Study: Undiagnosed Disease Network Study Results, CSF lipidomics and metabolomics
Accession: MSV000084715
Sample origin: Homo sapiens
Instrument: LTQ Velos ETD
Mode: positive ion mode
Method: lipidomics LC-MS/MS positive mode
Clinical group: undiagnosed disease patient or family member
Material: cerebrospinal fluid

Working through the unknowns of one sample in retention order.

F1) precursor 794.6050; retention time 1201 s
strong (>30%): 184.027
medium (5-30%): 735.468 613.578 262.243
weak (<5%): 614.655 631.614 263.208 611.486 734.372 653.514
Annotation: A weak lead: PC O-38:5, C46H84NO7P, [M+H]+. Another ion of the same compound would help confirm this. (p = 0.51).
Peak formulas, by exact mass: 184.027 C8H9O3P+•

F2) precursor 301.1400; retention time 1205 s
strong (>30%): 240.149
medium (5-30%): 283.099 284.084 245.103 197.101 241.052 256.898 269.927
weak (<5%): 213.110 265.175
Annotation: Ion formula C16H22NaO4+; adduct and structure open. Another ion of the same compound would help confirm this.

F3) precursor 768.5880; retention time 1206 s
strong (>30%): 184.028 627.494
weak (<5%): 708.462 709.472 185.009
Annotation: Likely formula C44H84NO8P ([M+H-H2O]+, ion C44H83NO7P+). (p = 0.78).
Peak formulas, by exact mass: 184.028 C8H9O3P+•

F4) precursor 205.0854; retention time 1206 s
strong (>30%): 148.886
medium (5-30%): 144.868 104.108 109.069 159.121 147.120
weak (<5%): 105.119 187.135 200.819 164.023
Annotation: Ion formula probably C12H13O3+. This scan alone may not settle the call. Some main peaks are unassigned, so the spectrum may be mixed.

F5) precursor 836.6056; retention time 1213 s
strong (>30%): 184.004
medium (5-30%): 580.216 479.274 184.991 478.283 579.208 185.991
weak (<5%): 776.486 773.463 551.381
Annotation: Ion formula probably C44H86NO13+. This scan alone may not settle the call.

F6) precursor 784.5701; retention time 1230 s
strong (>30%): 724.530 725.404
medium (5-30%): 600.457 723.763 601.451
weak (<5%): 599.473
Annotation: Ion formula probably C42H82NNaO8P+. The selected precursor is its M+2 isotope peak.

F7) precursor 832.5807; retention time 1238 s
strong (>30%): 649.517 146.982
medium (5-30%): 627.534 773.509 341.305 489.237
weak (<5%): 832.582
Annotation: A weak lead: PC 38:4, C46H84NO8P, [M+Na]+. (p = 0.50).
Peak formulas, by exact mass: 832.582 C46H84NNaO8P+ (precursor); 773.509 C43H75NaO8P+ loss of C3H9N; 627.534 C41H71O4+; 489.237 C25H39NaO6P+; 341.305 C21H41O3+; 146.982 C2H5NaO4P+

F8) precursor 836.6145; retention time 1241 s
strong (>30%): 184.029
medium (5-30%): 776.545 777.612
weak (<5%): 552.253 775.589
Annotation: Ion formula probably C48H87NO8P+. This scan alone may not settle the call. (p = 0.74).
Peak formulas, by exact mass: 184.029 C8H9O3P+•

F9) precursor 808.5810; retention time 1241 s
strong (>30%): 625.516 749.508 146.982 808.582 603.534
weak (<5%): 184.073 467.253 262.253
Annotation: Ion formula probably C44H84NNaO8P+. (p = 0.64).
Peak formulas, by exact mass: 808.582 C44H84NNaO8P+ (precursor); 749.508 C41H75NaO8P+ loss of C3H9N; 603.534 C39H71O4+; 146.982 C2H5NaO4P+

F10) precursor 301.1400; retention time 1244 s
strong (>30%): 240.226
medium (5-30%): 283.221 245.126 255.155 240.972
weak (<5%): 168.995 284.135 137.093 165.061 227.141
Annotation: Ion formula probably C16H22NaO4+. This scan alone may not settle the call.

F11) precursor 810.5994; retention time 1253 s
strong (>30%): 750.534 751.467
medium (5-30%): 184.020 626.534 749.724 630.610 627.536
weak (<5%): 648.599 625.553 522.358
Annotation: Ion formula probably C46H85NO8P+. Some main peaks are unassigned, so the spectrum may be mixed.

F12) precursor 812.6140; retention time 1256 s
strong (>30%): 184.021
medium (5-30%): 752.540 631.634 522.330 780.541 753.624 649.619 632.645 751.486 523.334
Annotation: Ion formula probably C46H87NO8P+.

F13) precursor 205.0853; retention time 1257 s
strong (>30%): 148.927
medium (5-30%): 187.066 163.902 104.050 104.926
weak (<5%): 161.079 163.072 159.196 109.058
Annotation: Ion formula probably C12H13O3+. This scan alone may not settle the call. Some main peaks are unassigned, so the spectrum may be mixed.

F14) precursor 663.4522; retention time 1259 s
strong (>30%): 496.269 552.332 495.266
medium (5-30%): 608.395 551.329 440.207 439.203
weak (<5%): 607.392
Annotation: Tentatively Tris(2,4-di-tert-butylphenyl)phosphate, CC(C)(C)c1ccc(OP(=O)(Oc2ccc(C(C)(C)C)cc2C(C)(C)C)Oc2ccc(C(C)(C)C)cc2C(C)(C)C)c(C(C)(C)C)c1 (C42H63O4P, [M+H]+).

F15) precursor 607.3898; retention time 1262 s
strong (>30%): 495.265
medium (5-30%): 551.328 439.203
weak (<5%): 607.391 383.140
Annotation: Likely formula C38H55O4P ([M+H]+, ion C38H56O4P+). (p = 0.88).
Peak formulas, by exact mass: 607.391 C38H56O4P+ (precursor); 551.328 C34H48O4P+ loss of C4H8; 495.265 C30H40O4P+ loss of C8H16; 439.203 C26H32O4P+ loss of C12H24
Possible structures for C38H55O4P [M+H]+ (probability): CC(C)(C)c1ccc(OP(=O)(Oc2ccc(C(C)(C)C)cc2C(C)(C)C)Oc2ccc(C(C)(C)C)cc2C(C)(C)C)cc1 (in silico): 0.16; (2-tert-butylphenyl) bis(2,4-ditert-butylphenyl) phosphate, CC(C)(C)c1ccc(OP(=O)(Oc2ccccc2C(C)(C)C)Oc2ccc(C(C)(C)C)cc2C(C)(C)C)c(C(C)(C)C)c1: 0.04; other: 0.80

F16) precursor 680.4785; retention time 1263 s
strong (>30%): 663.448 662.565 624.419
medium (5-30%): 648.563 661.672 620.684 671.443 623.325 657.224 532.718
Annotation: Ion formula probably C42H67NO4P+. Another ion of the same compound would help confirm this.

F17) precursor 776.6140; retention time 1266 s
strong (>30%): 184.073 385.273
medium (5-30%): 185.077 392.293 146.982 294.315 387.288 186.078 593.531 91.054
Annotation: A weak lead: PE 38:0, C43H86NO8P, [M+H]+. This scan alone may not settle the call. (p = 0.65).
Peak formulas, by exact mass: 593.531 C41H69O2+ loss of C2H18NO6P; 387.288 C25H39O3+; 385.273 C25H37O3+; 294.315 C20H40N+; 184.073 C5H15NO4P+; 91.054 C7H7+

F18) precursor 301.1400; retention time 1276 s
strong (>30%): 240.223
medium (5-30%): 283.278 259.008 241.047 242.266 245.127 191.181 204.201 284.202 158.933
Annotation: Ion formula C16H22NaO4+; adduct and structure open. Another ion of the same compound would help confirm this.

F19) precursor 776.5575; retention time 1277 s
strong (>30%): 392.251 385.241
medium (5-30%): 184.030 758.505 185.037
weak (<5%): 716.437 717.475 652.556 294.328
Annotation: Ion formula probably C45H79NO7P+. Likely class: Glycerophospholipids. This scan alone may not settle the call. (p = 0.84).
Peak formulas, by exact mass: 385.241 C27H31NO+•; 185.037 C8H10O3P+

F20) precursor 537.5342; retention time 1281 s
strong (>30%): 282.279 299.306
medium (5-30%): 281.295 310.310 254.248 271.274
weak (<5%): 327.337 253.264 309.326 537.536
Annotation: [M+H]+ of C34H68N2O2; a weak lead is N-[2-(hexadecanoylamino)ethyl]hexadecanamide, CCCCCCCCCCCCCCCC(=O)NCCNC(=O)CCCCCCCCCCCCCCC or something close to it. (p = 0.57).
Peak formulas, by exact mass: 537.536 C34H69N2O2+ (precursor); 327.337 C20H43N2O+; 310.310 C20H40NO+; 299.306 C18H39N2O+; 282.279 C18H36NO+; 281.295 C18H37N2+; 271.274 C16H35N2O+; 254.248 C16H32NO+
Possible structures for C34H68N2O2 [M+H]+ (probability): N-[2-(hexadecanoylamino)ethyl]hexadecanamide, CCCCCCCCCCCCCCCC(=O)NCCNC(=O)CCCCCCCCCCCCCCC: 0.57; CCCCCCCCCCCCCCCCCC(=O)NCCNC(=O)CCCCCCCCCCCCC (in silico): 0.04; other: 0.39

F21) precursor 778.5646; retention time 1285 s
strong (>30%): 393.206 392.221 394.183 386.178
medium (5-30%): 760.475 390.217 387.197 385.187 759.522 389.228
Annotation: Ion formula probably C45H79NO7P+. The selected precursor is its M+2 isotope peak. (p = 0.54)

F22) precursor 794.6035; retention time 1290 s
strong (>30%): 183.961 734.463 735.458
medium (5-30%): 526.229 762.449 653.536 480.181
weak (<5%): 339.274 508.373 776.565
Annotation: Ion formula probably C46H85NO7P+. Some main peaks are unassigned, so the spectrum may be mixed.

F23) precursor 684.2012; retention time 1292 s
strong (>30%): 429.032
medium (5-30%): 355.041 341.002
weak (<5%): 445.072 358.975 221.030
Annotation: Reads as siloxane background ion. This scan alone may not settle the call. (p = 0.93)

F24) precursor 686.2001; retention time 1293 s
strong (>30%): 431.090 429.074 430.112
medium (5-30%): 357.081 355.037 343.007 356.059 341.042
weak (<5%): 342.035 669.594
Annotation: Reads as siloxane background ion. This scan alone may not settle the call. (p = 0.93)

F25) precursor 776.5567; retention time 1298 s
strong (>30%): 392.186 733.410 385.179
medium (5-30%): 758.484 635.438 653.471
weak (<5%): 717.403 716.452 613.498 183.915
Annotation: Probably PE 40:5, C45H80NO8P, as [M+H-H2O]+. (p = 0.73).
Peak formulas, by exact mass: 392.186 C24H26NO4+

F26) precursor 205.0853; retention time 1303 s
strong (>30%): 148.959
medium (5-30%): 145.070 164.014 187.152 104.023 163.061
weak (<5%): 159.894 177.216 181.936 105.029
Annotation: Ion formula C12H13O3+; adduct and structure open. This scan alone may not settle the call. Some main peaks are unassigned, so the spectrum may be mixed.

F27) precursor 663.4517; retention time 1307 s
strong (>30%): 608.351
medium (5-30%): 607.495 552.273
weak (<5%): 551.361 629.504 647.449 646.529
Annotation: Ion formula C42H64O4P+; adduct and structure open. This scan alone may not settle the call. Some main peaks are unassigned, so the spectrum may be mixed.

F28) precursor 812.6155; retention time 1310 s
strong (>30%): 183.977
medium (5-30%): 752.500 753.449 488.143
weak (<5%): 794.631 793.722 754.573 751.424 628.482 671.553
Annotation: Ion formula probably C46H87NO8P+. This scan alone may not settle the call. (p = 0.72)

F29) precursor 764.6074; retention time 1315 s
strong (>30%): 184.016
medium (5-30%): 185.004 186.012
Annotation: Ion formula probably C42H85NO8P+. The selected precursor is its M+2 isotope peak. (p = 0.51)

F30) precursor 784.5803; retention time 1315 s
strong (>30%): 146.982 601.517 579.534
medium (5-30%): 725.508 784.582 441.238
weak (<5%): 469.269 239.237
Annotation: Ion formula probably C42H84NNaO8P+. (p = 0.63).
Peak formulas, by exact mass: 784.582 C42H84NNaO8P+ (precursor); 725.508 C39H75NaO8P+ loss of C3H9N; 579.534 C37H71O4+; 441.238 C21H39NaO6P+; 146.982 C2H5NaO4P+

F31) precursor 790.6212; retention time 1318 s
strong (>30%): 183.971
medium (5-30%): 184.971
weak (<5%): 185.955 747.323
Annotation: Ion formula probably C44H87NO8P+. The selected precursor is its M+2 isotope peak.

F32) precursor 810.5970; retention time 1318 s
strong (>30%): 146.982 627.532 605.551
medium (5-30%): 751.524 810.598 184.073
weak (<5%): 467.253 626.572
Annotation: Ion formula C44H86NNaO8P+; adduct and structure open. This scan alone may not settle the call. (p = 0.90).
Peak formulas, by exact mass: 810.598 C44H86NNaO8P+ (precursor); 751.524 C41H77NaO8P+ loss of C3H9N; 605.551 C39H73O4+; 467.253 C23H41NaO6P+; 146.982 C2H5NaO4P+

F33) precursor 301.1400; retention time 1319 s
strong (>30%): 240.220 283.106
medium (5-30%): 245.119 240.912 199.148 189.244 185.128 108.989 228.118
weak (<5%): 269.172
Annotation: Ion formula C16H22NaO4+; adduct and structure open. Another ion of the same compound would help confirm this.

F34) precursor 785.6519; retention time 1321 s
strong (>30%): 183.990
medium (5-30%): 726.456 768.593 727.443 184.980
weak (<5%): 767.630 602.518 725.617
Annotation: Ion formula probably C45H90N2O6P+. This scan alone may not settle the call.
